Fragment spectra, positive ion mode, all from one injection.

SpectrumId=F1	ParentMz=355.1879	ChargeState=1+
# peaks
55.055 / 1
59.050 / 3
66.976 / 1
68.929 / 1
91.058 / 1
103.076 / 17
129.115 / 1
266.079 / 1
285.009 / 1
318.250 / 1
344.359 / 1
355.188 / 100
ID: Ion formula probably C20H28NaO4+. (p = 0.51). It comes off at 19.9 min.
Assigned peaks: 55.055 = C4H7+ | 59.050 = C3H7O+ | 103.076 = C5H11O2+ | 355.188 = C20H28NaO4+ precursor

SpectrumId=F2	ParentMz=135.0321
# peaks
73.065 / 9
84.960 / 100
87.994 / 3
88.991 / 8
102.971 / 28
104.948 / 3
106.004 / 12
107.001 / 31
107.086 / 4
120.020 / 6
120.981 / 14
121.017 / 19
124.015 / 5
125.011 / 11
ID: Likely magnesium adduct ion: MgC3H11O2S+. (p = 0.85). It comes off at 19.8 min.

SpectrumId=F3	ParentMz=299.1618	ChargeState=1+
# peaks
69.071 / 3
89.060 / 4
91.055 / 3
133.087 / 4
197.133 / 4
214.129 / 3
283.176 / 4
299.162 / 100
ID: Ion C17H24NaO3+, likely [M+Na]+ of C17H24O3; structure open. (p = 0.70). It comes off at 19.9 min.
Assigned peaks: 69.071 = C5H9+ | 91.055 = C7H7+ | 197.133 = C15H17+ | 299.162 = C17H24NaO3+ precursor

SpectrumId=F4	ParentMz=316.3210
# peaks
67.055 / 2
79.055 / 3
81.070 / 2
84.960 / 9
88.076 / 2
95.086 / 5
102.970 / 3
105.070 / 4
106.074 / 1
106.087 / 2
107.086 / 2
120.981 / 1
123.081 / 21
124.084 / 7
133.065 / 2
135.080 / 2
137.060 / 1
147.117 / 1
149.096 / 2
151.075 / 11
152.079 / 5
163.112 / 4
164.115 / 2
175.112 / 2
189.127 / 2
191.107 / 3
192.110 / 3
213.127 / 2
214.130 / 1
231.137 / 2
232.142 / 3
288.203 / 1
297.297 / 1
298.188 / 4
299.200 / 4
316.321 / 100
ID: Ion formula probably C19H42NO2+. It comes off at 19.9 min.

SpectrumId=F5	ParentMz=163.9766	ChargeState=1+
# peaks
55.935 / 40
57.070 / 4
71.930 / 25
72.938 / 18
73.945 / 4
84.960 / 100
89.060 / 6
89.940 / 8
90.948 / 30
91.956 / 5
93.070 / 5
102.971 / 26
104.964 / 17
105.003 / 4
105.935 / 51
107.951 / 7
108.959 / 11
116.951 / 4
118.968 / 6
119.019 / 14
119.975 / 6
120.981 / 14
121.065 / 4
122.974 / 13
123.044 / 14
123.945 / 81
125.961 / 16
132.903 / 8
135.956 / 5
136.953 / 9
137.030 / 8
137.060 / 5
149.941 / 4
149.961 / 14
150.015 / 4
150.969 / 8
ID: Reads as inorganic or metal-containing ion. (p = 0.80). It comes off at 19.9 min.

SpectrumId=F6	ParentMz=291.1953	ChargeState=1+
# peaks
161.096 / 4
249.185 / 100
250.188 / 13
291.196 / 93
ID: Mass differences fit C2H2O to 249.185. Tentative formulas, best first: C18H27O3+ (80% of fragment height). It comes off at 19.9 min.

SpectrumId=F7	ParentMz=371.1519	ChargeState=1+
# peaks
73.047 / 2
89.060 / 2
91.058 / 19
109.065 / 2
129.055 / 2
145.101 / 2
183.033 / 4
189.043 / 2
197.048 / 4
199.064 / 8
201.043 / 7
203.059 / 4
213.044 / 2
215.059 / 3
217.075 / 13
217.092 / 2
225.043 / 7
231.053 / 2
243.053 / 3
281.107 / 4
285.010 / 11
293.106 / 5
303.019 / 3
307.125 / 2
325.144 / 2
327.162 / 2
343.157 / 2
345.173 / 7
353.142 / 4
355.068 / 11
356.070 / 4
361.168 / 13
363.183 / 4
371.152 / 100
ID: Mass differences fit H2O to 353.142, CO to 343.157, C6H6 to 293.106. Fragments with one fitting formula: 129.055 C6H9O3+, 89.060 C4H9O2+. It comes off at 19.9 min.

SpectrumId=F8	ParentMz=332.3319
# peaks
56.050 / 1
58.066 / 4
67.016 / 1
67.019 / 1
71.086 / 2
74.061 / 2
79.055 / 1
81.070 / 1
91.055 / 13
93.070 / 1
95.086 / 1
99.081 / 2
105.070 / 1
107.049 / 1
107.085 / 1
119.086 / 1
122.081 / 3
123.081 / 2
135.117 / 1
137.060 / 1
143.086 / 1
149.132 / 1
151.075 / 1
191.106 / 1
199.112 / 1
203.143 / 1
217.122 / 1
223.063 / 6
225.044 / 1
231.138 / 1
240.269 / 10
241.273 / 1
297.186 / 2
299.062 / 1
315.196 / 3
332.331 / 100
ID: [M]+ of C23H42N; a weak lead is Benzyl-dimethyl-tetradecylammonium, CCCCCCCCCCCCCC[N+](C)(C)Cc1ccccc1 or something close to it. Class: Benzene and substituted derivatives. (p = 0.56). It comes off at 19.9 min.
Assigned peaks: 56.050 = C3H6N+ | 58.066 = C3H8N+ | 71.086 = C5H11+ | 79.055 = C6H7+ | 81.070 = C6H9+ | 91.055 = C7H7+ | 93.070 = C7H9+ | 95.086 = C7H11+ | 105.070 = C8H9+ | 107.085 = C8H11+ | 119.086 = C9H11+ | 135.117 = C10H15+ | 149.132 = C11H17+ | 240.269 = C16H34N+ | 332.331 = C23H42N+ precursor
Ranked candidates for C23H42N [M]+: 56% Benzyl-dimethyl-tetradecylammonium, CCCCCCCCCCCCCC[N+](C)(C)Cc1ccccc1 | 44% not listed

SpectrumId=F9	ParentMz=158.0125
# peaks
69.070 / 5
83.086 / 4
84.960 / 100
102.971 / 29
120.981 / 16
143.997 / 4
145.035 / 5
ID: Likely calcium adduct ion: CaC4H8NO3+. (p = 0.67). It comes off at 19.9 min.

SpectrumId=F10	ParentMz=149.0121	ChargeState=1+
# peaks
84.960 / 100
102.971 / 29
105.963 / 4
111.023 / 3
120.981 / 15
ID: Likely calcium adduct ion: CaC3H9O4+. (p = 0.72). It comes off at 19.8 min.

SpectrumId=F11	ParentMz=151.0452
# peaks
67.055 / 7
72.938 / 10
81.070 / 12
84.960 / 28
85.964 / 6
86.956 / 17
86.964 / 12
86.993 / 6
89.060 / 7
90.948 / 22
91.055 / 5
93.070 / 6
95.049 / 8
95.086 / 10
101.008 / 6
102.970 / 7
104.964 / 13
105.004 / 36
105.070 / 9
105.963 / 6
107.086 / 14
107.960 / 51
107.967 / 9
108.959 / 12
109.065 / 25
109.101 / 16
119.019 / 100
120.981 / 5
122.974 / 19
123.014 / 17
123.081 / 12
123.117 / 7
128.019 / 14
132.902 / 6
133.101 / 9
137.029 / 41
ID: Mass differences fit C2H4 to 123.014, CH4O to 119.019, C2H6O to 105.004. Fragments with one fitting formula: 105.070 C8H9+, 91.055 C7H7+. It comes off at 19.9 min.

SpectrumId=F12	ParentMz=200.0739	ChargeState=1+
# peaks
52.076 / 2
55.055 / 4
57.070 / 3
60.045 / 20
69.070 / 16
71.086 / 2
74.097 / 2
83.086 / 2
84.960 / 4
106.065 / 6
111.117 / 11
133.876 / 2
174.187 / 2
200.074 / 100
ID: Fragments with one fitting formula: 106.065 C7H8N+, 83.086 C6H11+, 74.097 C4H12N+, 71.086 C5H11+, 69.070 C5H9+, 60.045 C2H6NO+, 57.070 C4H9+, 55.055 C4H7+. It comes off at 19.9 min.

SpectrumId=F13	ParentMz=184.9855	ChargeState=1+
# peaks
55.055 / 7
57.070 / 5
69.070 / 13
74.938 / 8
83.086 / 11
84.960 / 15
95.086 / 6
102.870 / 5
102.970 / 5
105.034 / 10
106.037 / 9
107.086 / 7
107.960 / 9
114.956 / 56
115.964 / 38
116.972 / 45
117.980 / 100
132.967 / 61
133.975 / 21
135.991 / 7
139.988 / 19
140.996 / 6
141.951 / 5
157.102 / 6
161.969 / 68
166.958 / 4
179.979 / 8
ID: Reads as inorganic or metal-containing ion. (p = 0.80). It comes off at 19.8 min.

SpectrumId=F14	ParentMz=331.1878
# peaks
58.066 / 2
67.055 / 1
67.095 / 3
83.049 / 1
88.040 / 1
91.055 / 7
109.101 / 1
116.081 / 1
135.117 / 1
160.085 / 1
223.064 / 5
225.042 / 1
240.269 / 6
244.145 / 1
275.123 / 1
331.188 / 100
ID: Ion formula probably C18H28NaO4+. Another ion of the same compound would help confirm this. It comes off at 19.9 min.

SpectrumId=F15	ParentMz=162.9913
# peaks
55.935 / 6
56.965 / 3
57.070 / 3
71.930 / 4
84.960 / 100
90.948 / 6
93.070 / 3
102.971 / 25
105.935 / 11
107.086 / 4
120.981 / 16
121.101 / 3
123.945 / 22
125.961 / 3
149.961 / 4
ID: Reads as inorganic or metal-containing ion. (p = 0.80). It comes off at 20.0 min.

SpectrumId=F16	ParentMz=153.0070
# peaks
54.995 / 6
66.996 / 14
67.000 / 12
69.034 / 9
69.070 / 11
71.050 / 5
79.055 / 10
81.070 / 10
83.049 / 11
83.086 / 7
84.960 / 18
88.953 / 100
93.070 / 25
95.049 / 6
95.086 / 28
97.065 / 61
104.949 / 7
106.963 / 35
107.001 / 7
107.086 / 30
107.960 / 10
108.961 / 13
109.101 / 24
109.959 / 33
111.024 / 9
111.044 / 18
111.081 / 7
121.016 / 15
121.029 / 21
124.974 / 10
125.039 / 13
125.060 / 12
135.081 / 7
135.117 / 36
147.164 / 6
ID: No annotation. It comes off at 20.0 min.

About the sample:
Species: Pavona decussata
Instrument: ThermoTM Q-ExactiveTM mass spectrometer
Preparation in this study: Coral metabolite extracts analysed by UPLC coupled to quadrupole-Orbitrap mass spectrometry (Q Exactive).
Material: coral
Title: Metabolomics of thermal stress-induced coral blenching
